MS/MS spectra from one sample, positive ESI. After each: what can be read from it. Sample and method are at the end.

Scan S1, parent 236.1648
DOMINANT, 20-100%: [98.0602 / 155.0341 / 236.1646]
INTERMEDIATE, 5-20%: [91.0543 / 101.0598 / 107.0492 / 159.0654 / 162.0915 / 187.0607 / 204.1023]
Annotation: Tentative composition C14H22NO2+. It comes off at 3.5 min.

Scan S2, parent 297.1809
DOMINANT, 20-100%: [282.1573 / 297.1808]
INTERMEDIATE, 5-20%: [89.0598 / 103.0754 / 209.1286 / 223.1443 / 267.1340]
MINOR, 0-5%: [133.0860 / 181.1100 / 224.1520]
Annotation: Ranked ion formulas (unconfirmed): C15H25N2O4+ (95% of fragment height). The first would be C15H24N2O4 as [M+H]+. If C15H25N2O4+: fragment formulas: 267.1340 C13H19N2O4+, 223.1443 C12H19N2O2+, 209.1286 C11H17N2O2+, 103.0754 C5H11O2+. It comes off at 3.6 min.

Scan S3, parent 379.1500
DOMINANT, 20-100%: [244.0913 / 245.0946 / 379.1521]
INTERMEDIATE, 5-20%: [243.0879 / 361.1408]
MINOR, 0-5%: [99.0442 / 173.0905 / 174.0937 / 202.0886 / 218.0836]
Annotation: Ion formula C18H23N2O7+; adduct and structure open. A better scan would help confirm this. It comes off at 3.7 min.

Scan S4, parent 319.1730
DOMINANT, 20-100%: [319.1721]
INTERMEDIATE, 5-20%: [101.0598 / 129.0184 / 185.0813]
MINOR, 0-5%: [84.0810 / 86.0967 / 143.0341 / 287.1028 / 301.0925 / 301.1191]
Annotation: Small ions: 101.0598 C5H9O2+, 86.0967 C5H12N+, 84.0810 C5H10N+. It comes off at 3.6 min.

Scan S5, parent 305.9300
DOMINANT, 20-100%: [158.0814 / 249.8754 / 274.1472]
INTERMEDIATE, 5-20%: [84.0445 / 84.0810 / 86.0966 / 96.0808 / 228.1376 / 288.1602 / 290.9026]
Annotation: Small ions: 96.0808 C6H10N+, 86.0966 C5H12N+, 84.0810 C5H10N+, 84.0445 C4H6NO+. It comes off at 3.4 min.

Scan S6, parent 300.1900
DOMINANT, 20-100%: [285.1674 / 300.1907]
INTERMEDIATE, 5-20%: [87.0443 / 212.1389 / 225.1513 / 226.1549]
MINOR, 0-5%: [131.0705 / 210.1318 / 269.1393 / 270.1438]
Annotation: Small ions: 131.0705 C6H11O3+, 87.0443 C4H7O2+. It comes off at 3.6 min.

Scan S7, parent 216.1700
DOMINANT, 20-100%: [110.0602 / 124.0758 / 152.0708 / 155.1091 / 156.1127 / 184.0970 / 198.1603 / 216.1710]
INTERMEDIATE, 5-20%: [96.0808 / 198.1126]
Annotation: Losses from the precursor: H2O to 198.1603. Small ions: 96.0808 C6H10N+. It comes off at 3.6 min.

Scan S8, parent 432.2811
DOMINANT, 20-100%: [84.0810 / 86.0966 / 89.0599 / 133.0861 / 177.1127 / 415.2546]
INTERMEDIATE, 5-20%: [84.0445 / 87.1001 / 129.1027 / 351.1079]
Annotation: Tentative composition C18H42NO10+. It comes off at 3.5 min.
Peak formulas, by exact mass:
84.0445 C4H6NO+
84.0810 C5H10N+
86.0966 C5H12N+
89.0599 C4H9O2+
133.0861 C6H13O3+
177.1127 C8H17O4+
415.2546 C18H39O10+ (NH3 lost)

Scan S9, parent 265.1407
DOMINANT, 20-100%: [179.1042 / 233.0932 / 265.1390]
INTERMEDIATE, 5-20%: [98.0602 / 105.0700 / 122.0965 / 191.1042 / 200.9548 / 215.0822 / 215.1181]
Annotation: Small ions: 122.0965 C8H12N+, 98.0602 C5H8NO+. It comes off at 3.6 min.

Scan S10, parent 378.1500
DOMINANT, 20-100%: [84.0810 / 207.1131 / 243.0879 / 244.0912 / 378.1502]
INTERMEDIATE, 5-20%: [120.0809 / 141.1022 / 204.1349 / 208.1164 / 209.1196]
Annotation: Tentative composition C17H21N4O6+. What was isolated is the M+1 isotope of that ion. It comes off at 3.7 min.

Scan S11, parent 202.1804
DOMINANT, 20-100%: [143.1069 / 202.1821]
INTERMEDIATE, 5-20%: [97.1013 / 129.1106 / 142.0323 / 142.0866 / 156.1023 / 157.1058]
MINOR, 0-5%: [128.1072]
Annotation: Ranked ion formulas (unconfirmed): C11H24NO2+ (49% of fragment height). Losses from the precursor: C3H9N to 143.1069. Small ions: 143.1069 C8H15O2+, 97.1013 C7H13+. It comes off at 3.4 min.

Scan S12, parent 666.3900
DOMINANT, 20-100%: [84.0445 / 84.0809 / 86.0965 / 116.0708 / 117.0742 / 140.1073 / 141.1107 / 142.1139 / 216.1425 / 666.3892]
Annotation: Small ions: 140.1073 C8H14NO+, 116.0708 C5H10NO2+, 86.0965 C5H12N+, 84.0809 C5H10N+, 84.0445 C4H6NO+. It comes off at 3.5 min.

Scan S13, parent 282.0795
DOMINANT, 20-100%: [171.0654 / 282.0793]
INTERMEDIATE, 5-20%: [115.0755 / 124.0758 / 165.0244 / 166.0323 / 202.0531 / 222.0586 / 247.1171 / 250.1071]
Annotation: Ranked ion formulas (unconfirmed): C13H16NO4S+ (88% of fragment height). The first would be C13H15NO4S as [M+H]+. If C13H16NO4S+: fragment formulas: 250.1071 C13H16NO4+, 222.0586 C11H12NO2S+, 202.0531 C8H12NO3S+, 171.0654 C8H11O4+, 166.0323 C8H8NOS+, 124.0758 C7H10NO+, 115.0755 C6H11O2+. Losses from the precursor: C2H4O2 to 222.0586. It comes off at 3.6 min.

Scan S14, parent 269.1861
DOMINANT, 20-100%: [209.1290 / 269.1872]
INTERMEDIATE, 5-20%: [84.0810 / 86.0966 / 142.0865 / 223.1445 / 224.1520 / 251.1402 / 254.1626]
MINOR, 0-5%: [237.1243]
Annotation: Tentative composition C14H25N2O3+. It comes off at 3.5 min.
Peak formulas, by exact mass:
84.0810 C5H10N+ (C9H15NO3 lost)
86.0966 C5H12N+ (C9H13NO3 lost)
142.0865 C7H12NO2+ (C7H13NO lost)
209.1290 C11H17N2O2+ (C3H8O lost)
223.1445 C12H19N2O2+ (C2H6O lost)
224.1520 C12H20N2O2+•
254.1626 C13H22N2O3+•
269.1872 C14H25N2O3+ precursor

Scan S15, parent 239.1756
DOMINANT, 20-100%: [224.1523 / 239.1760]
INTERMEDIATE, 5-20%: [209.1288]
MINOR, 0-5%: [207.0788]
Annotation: Tentative composition C13H23N2O2+. It comes off at 3.6 min.
Peak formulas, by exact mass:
209.1288 C11H17N2O2+ (C2H6 lost)
224.1523 C12H20N2O2+•
239.1760 C13H23N2O2+ precursor

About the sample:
Source given for the study: environmental samples
Acquired on: Q Exactive
Study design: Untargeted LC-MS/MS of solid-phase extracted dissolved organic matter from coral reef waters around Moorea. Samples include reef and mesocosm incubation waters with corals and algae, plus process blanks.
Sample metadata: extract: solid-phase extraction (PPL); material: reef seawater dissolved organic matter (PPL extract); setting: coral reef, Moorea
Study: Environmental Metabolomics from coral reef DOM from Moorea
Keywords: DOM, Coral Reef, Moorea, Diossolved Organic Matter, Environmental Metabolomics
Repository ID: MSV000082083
